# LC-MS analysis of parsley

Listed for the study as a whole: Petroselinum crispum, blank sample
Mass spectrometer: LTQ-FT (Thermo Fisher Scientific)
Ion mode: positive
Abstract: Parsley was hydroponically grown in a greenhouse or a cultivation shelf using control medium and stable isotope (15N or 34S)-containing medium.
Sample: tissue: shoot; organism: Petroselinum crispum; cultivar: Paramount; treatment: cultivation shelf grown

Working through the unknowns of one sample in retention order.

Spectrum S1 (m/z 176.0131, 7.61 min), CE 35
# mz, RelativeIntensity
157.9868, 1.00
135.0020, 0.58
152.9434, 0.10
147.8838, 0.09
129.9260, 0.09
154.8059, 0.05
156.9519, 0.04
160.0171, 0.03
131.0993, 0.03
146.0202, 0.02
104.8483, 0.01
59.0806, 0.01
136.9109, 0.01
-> Likely inorganic or metal-containing ion. The spectrum may be mixed.

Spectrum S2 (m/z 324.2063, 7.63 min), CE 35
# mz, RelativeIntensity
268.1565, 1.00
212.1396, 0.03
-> Ion formula probably C20H26N3O+. This scan alone may not settle the call.
Assigned peaks: 268.1565 C17H20N2O+•

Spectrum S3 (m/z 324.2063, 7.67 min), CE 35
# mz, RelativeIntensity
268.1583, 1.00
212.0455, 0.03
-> Ion formula probably C20H26N3O+. This scan alone may not settle the call.

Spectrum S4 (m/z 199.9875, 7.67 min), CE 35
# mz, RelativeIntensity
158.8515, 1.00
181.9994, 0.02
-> Likely inorganic or metal-containing ion. This scan alone may not settle the call.

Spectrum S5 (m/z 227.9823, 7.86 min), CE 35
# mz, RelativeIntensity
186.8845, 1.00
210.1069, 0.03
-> Likely inorganic or metal-containing ion. This scan alone may not settle the call.

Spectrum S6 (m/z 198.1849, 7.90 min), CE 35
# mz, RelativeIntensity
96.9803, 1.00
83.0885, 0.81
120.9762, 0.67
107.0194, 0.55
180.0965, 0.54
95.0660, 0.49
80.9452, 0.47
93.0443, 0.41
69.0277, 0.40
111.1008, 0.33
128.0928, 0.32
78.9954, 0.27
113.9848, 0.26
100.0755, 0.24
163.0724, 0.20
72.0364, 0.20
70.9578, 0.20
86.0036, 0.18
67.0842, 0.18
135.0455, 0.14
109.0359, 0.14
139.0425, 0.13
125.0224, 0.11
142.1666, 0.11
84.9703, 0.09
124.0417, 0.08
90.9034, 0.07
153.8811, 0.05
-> Ion formula probably C12H24NO+. Some main peaks are unassigned, so the spectrum may be mixed.

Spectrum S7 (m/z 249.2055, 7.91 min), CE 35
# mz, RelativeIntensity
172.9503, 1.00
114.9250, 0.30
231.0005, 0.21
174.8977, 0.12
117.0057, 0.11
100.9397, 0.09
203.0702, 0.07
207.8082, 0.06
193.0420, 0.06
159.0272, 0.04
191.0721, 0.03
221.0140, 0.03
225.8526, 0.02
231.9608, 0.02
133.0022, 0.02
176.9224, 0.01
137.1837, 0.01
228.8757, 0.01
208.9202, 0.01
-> Likely inorganic or metal-containing ion. This scan alone may not settle the call.

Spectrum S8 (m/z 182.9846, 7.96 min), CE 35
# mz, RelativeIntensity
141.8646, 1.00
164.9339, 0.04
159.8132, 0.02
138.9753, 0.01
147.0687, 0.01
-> Likely inorganic or metal-containing ion.

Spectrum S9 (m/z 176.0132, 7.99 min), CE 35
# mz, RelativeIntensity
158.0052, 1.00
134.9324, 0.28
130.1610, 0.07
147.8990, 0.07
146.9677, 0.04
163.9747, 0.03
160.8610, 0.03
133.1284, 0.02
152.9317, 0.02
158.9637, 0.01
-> Likely inorganic or metal-containing ion. This scan alone may not settle the call.

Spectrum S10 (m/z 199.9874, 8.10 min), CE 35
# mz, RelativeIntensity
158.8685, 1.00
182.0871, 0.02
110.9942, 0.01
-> Likely inorganic or metal-containing ion. This scan alone may not settle the call. The spectrum may be mixed.

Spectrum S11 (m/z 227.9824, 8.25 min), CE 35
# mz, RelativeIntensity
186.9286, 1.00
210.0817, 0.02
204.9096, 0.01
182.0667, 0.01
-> Likely inorganic or metal-containing ion.

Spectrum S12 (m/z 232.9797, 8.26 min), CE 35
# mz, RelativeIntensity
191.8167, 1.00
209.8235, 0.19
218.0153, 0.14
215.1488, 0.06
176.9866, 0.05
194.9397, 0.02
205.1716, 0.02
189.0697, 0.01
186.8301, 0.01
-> Likely inorganic or metal-containing ion.

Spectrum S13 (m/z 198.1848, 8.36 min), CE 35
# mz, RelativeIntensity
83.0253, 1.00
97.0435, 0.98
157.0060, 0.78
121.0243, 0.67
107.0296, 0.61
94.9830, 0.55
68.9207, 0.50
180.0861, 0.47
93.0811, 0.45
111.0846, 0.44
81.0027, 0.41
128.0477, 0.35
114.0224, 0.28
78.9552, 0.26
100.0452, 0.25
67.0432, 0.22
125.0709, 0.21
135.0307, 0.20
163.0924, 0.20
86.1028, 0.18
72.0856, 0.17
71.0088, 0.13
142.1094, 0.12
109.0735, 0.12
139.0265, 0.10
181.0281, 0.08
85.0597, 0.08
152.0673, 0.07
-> Ion formula probably C12H24NO+. Some main peaks are unassigned, so the spectrum may be mixed.

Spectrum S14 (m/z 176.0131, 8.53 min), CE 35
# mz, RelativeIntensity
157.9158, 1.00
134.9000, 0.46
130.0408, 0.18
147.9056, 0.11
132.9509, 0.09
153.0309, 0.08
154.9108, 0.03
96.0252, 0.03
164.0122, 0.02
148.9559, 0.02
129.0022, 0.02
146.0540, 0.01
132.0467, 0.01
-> Likely inorganic or metal-containing ion.

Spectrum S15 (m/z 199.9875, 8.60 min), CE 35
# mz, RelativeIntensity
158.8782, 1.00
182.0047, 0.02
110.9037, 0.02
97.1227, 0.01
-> Likely inorganic or metal-containing ion. The spectrum may be mixed.

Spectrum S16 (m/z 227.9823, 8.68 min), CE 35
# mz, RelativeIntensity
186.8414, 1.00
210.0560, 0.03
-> Likely inorganic or metal-containing ion. This scan alone may not settle the call.

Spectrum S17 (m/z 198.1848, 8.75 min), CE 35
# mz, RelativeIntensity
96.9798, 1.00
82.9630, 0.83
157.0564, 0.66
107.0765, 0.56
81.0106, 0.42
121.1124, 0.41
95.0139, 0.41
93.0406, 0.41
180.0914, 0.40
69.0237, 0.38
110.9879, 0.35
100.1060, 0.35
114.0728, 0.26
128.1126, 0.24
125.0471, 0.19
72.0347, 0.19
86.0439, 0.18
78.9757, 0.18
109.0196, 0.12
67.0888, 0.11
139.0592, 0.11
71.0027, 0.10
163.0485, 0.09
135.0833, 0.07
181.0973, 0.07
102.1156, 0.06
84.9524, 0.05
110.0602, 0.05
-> Ion formula probably C12H24NO+. This scan alone may not settle the call. Some main peaks are unassigned, so the spectrum may be mixed. The spectrum may be mixed.

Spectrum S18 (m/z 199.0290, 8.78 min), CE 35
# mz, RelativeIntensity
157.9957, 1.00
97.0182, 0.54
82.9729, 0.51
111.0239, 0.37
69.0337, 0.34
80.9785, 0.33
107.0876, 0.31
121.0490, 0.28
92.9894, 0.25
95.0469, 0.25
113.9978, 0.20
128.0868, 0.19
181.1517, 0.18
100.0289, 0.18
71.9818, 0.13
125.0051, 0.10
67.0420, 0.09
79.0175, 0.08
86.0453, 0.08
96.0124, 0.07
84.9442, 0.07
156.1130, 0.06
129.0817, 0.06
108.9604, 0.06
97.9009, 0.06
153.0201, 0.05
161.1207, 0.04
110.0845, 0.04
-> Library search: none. No confident formula. Low-mass fragments fit 69.0337 C4H5O+. The spectrum may be mixed.

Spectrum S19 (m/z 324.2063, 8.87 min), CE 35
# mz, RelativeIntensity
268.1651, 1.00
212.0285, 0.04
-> Ion formula probably C20H26N3O+. This scan alone may not settle the call. Some main peaks are unassigned, so the spectrum may be mixed.
